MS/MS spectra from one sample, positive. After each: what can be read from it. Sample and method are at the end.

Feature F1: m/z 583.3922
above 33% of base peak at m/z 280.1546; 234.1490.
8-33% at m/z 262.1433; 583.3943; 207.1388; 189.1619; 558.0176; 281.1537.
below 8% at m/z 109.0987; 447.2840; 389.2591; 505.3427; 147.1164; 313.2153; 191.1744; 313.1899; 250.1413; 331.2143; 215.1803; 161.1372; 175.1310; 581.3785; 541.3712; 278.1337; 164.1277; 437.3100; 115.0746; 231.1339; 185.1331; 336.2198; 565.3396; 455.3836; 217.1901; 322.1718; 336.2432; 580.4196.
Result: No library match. No confident formula. Fragments with one fitting formula: 164.1277 C7H18NO3+, 147.1164 C11H15+. RT 7.5 min.

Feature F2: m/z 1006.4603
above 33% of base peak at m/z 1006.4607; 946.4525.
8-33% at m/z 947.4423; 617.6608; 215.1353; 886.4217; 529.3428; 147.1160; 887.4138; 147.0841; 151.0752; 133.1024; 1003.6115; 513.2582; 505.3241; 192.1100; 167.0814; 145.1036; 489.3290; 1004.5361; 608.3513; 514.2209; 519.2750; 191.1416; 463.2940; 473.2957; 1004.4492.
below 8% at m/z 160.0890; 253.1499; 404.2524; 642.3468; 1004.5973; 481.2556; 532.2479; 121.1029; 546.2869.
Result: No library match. No confident formula. Fragments with one fitting formula: 167.0814 C8H11N2O2+, 147.1160 C11H15+. RT 6.0 min.

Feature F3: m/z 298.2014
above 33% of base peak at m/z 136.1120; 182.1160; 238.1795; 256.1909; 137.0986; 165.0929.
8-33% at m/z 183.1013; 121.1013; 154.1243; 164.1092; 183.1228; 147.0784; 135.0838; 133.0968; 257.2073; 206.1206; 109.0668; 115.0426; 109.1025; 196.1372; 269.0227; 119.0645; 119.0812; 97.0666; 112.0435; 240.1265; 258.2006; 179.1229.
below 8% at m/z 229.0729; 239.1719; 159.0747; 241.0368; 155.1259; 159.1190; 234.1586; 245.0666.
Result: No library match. No confident formula. Mass differences fit C2H2O to 256.1909, C2H4O2 to 238.1795. Fragments with one fitting formula: 136.1120 C9H14N+, 133.0968 C5H13N2O2+, 121.1013 C9H13+, 119.0812 C4H11N2O2+. RT 4.8 min.

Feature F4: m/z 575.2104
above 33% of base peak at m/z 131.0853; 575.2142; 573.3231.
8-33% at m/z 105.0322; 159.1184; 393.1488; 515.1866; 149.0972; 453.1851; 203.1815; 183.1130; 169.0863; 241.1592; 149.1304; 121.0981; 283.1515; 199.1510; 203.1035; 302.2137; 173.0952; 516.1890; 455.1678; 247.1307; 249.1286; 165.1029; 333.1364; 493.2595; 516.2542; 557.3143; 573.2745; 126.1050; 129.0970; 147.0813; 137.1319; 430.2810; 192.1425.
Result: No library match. No confident formula. Fragments with one fitting formula: 169.0863 C9H13O3+, 137.1319 C10H17+, 131.0853 C10H11+. RT 5.6 min.

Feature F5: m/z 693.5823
above 33% of base peak at m/z 423.3626 [C30H47O+].
8-33% at m/z 149.1338; 424.3642; 253.2177.
below 8% at m/z 95.0522; 115.1200; 691.5355; 239.2316; 134.0923; 149.0512; 205.1938 [C15H25+]; 135.1190; 294.2465; 137.0350; 255.2191; 257.1910 [C18H25O+]; 265.1641; 271.2243; 285.2177; 214.1592; 265.1930; 175.1434; 353.2780; 213.1747; 436.3336; 341.2834 [C24H37O+]; 199.1454; 260.2094; 405.3423.
Result: Tentative composition C46H77O4+. This ion alone may not settle the call. RT 10.9 min.

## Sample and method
Organism: Atta texana
Mass spectrometer: maXis
Setting: fungus garden layer D
Method: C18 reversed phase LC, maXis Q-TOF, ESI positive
Extract: dichloromethane-methanol (2:1)
Material: fungus garden
Data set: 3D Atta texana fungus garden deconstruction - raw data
Keywords: Atta texana, Fungus-growing Atta texana
